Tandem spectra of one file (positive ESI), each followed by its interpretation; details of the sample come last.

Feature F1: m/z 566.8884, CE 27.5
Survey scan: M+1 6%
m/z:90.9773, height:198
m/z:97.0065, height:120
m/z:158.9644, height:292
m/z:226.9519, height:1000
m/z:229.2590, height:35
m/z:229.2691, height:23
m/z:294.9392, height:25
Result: Reads as inorganic or metal-containing ion. It comes off at 10.7 min.

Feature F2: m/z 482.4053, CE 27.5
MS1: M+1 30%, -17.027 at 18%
m/z:67.8908, height:33
m/z:69.0707, height:34
m/z:89.0604, height:1000
m/z:97.0063, height:90
m/z:97.0092, height:71
m/z:107.0707, height:73, ann:C4H11O3+
m/z:107.9321, height:33
m/z:121.1226, height:32
m/z:133.0862, height:801
m/z:149.1178, height:71, ann:C7H17O3+
m/z:159.9622, height:38
m/z:177.1125, height:214
m/z:182.7945, height:43
m/z:195.1228, height:51, ann:C8H19O5+
m/z:195.9225, height:35
m/z:283.1756, height:293, ann:C12H27O7+
m/z:307.8196, height:34
m/z:441.2966, height:87
Result: Likely formula C25H52O7 ([M+NH4]+, ion C25H56NO7+). Likely class: Organooxygen compounds. It comes off at 10.7 min.
Possible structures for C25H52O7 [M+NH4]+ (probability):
CCCCCCCCCCCCCOCCOCCOCCOCCOCCOCCO 27%
CCCCCCCCCCCC(C)OCCOCCOCCOCCOCCOCCO (in silico) 8%
other 65%

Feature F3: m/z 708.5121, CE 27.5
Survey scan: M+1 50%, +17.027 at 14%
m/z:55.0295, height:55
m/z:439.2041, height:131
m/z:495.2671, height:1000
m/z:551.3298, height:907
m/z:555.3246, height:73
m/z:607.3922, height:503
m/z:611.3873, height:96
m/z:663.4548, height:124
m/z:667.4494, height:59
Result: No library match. No formula scored well. Precursor loses C2H7N to 663.4548. Fragments with one fitting formula: 55.0295 C2H3N2+. It comes off at 10.7 min.

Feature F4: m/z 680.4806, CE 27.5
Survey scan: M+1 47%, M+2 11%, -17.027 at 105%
m/z:55.0294, height:59
m/z:439.2042, height:157, ann:C26H32O4P+
m/z:495.2671, height:1000, ann:C30H40O4P+
m/z:551.3298, height:858, ann:C34H48O4P+
m/z:555.3246, height:69
m/z:607.3923, height:384, ann:C38H56O4P+ loss of C4H11N
m/z:611.3873, height:88
m/z:663.4542, height:78, ann:C42H64O4P+ loss of NH3
m/z:667.4503, height:44
Result: [M+NH4]+ of C42H63O4P; best candidate, uncertain: Tris(2,4-di-tert-butylphenyl)phosphate, CC(C)(C)c1ccc(OP(=O)(Oc2ccc(C(C)(C)C)cc2C(C)(C)C)Oc2ccc(C(C)(C)C)cc2C(C)(C)C)c(C(C)(C)C)c1. Likely class: Organic phosphoric acids and derivatives. It comes off at 10.7 min.
Possible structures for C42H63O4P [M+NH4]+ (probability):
Tris(2,4-di-tert-butylphenyl)phosphate, CC(C)(C)c1ccc(OP(=O)(Oc2ccc(C(C)(C)C)cc2C(C)(C)C)Oc2ccc(C(C)(C)C)cc2C(C)(C)C)c(C(C)(C)C)c1 64%
other 36%

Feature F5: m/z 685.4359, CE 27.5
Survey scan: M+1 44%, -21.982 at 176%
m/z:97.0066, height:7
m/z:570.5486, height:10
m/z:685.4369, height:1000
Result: Composition C42H63NaO4P+; not identified further. This ion alone may not settle the call. It comes off at 10.7 min.

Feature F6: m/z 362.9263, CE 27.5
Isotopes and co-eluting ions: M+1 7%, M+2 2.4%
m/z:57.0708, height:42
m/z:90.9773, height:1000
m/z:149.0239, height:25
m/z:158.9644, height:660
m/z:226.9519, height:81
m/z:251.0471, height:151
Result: Likely salt cluster ion: C5H5O10Na6+. It comes off at 10.7 min.

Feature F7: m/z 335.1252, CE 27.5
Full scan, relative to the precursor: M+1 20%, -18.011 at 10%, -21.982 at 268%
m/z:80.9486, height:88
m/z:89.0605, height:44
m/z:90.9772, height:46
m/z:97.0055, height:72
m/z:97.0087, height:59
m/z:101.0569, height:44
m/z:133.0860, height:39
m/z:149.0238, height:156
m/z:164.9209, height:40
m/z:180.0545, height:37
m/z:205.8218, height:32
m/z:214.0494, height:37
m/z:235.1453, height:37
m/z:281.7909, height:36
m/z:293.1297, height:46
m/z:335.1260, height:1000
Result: Composition C19H20NaO4+; not identified further. This ion alone may not settle the call. It comes off at 10.7 min.

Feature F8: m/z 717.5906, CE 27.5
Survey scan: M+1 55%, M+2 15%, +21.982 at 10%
m/z:65.9608, height:68
m/z:86.0971, height:42, ann:C5H12N+
m/z:146.9822, height:30
m/z:184.0737, height:1000, ann:C5H15NO4P+
Result: Tentatively the lipid SM 35:1;O2 (C40H82N2O6P, [M]+). It comes off at 10.8 min.

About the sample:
Species: Homo sapiens
MS platform: Thermo Q Exactive Orbitrap
Study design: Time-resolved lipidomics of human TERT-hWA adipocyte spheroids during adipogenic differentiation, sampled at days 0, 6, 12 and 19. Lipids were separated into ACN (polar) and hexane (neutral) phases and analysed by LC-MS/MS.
Material: Adipocyte spheroids
Time: day 0
Method: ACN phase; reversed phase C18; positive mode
Treatment: adipogenic differentiation cocktail
Extract: ACN phase
Strain: TERT-hWA
Title: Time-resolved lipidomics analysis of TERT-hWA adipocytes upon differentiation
